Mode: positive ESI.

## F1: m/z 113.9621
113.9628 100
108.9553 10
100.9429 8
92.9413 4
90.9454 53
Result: Likely inorganic or metal-containing ion. A better scan would help confirm this. Confidence 0.71. RT = 2.3 min

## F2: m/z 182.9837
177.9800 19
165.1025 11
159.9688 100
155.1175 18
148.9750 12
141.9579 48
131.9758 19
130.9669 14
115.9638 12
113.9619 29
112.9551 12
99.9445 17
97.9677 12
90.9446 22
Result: Likely inorganic or metal-containing ion. A better scan would help confirm this. Confidence 0.78. RT = 1.7 min

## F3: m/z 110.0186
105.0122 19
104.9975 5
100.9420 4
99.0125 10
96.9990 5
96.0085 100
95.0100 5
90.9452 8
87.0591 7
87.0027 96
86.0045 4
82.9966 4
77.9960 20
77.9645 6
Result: Reads as magnesium adduct ion (MgC2H7O2Na+). Confidence 0.81. RT = 2.1 min

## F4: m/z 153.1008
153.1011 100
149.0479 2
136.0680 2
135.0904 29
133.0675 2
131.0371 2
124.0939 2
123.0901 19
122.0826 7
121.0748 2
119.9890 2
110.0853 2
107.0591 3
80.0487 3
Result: Ion formula probably C8H13N2O+. A better scan would help confirm this. Confidence 0.66. RT = 2.7 min.
Assigned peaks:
80.0487 C5H6N+ (loss of C3H7NO)
107.0591 C6H7N2+ (loss of C2H6O)
121.0748 C7H9N2+ (loss of CH4O)
123.0901 C7H11N2+ (loss of CH2O)
135.0904 C8H11N2+ (loss of H2O)
153.1011 C8H13N2O+ precursor

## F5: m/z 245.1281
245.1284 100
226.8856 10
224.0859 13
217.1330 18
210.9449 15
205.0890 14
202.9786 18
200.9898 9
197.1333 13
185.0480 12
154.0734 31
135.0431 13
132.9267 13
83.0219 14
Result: Ion formula probably C14H17N2O2+. A better scan would help confirm this. RT = 2.4 min

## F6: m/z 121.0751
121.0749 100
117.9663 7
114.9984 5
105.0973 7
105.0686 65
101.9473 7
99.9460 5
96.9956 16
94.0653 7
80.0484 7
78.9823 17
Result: Ion formula probably C7H9N2+. Possibly formed in the source. RT = 1.2 min

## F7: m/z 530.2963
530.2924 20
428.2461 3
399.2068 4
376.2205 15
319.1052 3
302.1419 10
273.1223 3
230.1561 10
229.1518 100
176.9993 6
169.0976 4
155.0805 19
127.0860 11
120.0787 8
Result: Tentatively CCC(C)C(NC(=O)C1CCCN1C(=O)C(Cc1ccccc1)NC(=O)C1CCCN1C(=O)CN)C(=O)O or a related isomer (C27H39N5O6, [M+H]+). Likely class: Polypeptides. Confidence 0.52. RT = 2.7 min.
Ranked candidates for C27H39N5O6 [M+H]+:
CCC(C)C(NC(=O)C1CCCN1C(=O)C(Cc1ccccc1)NC(=O)C1CCCN1C(=O)CN)C(=O)O (0.45)
CC(C)CC(NC(=O)C1CCCN1C(=O)C(Cc1ccccc1)NC(=O)C1CCCN1C(=O)CN)C(=O)O (0.14)
other (0.41)
Assigned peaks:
127.0860 C6H11N2O+
155.0805 C7H11N2O2+
399.2068 C26H27N2O2+ (loss of CH13N3O4)
530.2924 C27H40N5O6+ precursor

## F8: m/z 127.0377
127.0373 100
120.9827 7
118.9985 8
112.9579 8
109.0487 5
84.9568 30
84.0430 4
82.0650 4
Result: Ion formula probably C6H7O3+. A better scan would help confirm this. RT = 1.4 min

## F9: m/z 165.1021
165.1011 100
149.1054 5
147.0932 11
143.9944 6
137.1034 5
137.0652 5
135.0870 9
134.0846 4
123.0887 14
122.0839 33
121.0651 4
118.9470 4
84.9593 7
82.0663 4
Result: Ion C9H13N2O+, likely [M+H]+ of C9H12N2O; structure open. RT = 1.2 min

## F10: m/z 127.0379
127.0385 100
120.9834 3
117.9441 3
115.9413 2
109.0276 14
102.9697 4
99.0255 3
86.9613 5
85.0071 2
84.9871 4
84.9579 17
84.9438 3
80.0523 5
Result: Ion formula probably C6H7O3+. A better scan would help confirm this. RT = 1.9 min

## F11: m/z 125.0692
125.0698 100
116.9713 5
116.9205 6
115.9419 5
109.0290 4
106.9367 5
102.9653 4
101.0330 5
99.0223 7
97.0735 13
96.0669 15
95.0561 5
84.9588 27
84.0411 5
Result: Mass differences fit CO to 97.0735. RT = 2.1 min

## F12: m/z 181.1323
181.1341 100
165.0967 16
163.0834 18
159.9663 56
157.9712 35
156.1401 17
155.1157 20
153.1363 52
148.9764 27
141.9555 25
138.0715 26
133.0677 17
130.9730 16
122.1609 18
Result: Mass differences fit CO to 153.1363. RT = 2.6 min

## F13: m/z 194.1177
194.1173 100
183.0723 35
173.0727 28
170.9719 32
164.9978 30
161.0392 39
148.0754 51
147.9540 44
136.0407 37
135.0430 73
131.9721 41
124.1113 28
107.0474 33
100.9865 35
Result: Ion C11H16NO2+, likely [M+H]+ of C11H15NO2; structure open. RT = 2.0 min

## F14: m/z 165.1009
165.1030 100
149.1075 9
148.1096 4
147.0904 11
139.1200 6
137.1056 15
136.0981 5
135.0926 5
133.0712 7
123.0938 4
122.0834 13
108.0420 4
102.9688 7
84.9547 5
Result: Ion formula probably C9H13N2O+. A better scan would help confirm this. RT = 2.3 min

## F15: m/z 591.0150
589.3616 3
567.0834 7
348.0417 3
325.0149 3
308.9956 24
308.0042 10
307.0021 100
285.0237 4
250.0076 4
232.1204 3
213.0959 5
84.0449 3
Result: The ion is C20H18Cl2N8NaO4S2+. A better scan would help confirm this. RT = 2.5 min

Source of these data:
Mass spectrometer: maXis 4G
Run details: run type: blank
Data set: AMG Bloom Attack
